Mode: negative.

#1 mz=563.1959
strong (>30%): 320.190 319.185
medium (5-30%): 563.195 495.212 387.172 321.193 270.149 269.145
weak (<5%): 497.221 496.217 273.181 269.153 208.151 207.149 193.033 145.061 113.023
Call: Tentative formulas, best first: C32H30F3N2O2S- 0.46. Elutes at 4.5 min. Collision energy 15.

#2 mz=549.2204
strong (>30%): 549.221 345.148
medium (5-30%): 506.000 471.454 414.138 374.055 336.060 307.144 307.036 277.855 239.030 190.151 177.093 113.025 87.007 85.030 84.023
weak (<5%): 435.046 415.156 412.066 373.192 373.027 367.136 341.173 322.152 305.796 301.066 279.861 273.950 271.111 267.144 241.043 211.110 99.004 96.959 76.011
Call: Unassigned. Elutes at 4.9 min. Collision energy 15.

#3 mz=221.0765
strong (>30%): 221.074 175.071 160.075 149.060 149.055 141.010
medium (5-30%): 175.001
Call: Ion formula probably C7H13N2O6-. A better scan would help confirm this. Elutes at 5.5 min. Collision energy 15.

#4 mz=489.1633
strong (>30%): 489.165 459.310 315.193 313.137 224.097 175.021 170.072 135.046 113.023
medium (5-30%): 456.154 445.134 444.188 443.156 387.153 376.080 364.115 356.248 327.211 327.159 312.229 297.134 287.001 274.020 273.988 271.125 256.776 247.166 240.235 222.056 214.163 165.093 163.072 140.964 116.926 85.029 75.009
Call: Mass differences fit CH2O2 to 443.156. Tentative formulas, best first: C22H25N4O9- 0.18. Elutes at 6.7 min. Collision energy 15.

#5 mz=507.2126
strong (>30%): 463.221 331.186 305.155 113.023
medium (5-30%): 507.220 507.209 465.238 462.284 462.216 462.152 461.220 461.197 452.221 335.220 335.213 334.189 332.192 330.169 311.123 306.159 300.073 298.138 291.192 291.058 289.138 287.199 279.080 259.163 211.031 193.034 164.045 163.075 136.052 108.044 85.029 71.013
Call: Mass differences fit CO2 to 463.221. Elutes at 6.7 min. Collision energy 15.

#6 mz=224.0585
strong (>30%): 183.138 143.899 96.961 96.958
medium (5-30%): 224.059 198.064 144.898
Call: Likely multiply charged ion. This ion alone may not settle the call. (p = 0.90). Elutes at 7.6 min. Collision energy 15.

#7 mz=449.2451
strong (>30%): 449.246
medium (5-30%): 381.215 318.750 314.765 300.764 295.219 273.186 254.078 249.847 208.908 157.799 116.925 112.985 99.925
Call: Ion formula probably C25H35O7-. What was isolated is the M+2 isotope of that ion. Elutes at 8.4 min. Collision energy 15.

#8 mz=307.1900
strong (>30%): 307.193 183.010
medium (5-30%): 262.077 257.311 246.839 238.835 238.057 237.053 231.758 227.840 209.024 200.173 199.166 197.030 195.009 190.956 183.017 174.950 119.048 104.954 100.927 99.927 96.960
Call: Ion formula probably C18H27O4-. A better scan would help confirm this. Some main peaks are unassigned, so the spectrum may be mixed. The spectrum may be mixed. Elutes at 8.8 min. Collision energy 15.

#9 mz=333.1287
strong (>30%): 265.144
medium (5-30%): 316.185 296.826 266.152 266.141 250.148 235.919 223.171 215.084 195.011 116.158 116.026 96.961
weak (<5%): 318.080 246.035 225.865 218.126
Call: Ion formula probably C16H26ClO3S-. This ion alone may not settle the call. Some main peaks are unassigned, so the spectrum may be mixed. Elutes at 9.1 min. Collision energy 15.

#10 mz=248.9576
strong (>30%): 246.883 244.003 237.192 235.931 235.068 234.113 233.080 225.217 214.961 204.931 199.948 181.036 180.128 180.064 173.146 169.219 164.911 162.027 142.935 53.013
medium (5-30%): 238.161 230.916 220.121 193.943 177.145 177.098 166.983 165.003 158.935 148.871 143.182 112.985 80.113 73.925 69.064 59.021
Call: No confident match or formula. Elutes at 11.0 min. Collision energy 15.

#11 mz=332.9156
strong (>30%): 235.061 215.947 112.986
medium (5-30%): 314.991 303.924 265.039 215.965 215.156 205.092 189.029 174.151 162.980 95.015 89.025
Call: Unknown. Elutes at 11.2 min. Collision energy 15.

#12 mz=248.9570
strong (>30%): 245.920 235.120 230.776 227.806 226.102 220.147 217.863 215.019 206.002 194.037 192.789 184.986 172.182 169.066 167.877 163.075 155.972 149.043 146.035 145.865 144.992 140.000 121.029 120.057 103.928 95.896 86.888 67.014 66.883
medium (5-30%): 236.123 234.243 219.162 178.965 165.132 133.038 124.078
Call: Unassigned. Elutes at 11.8 min. Collision energy 15.

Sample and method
Mass spectrometer: Waters SYNAPT G2-S
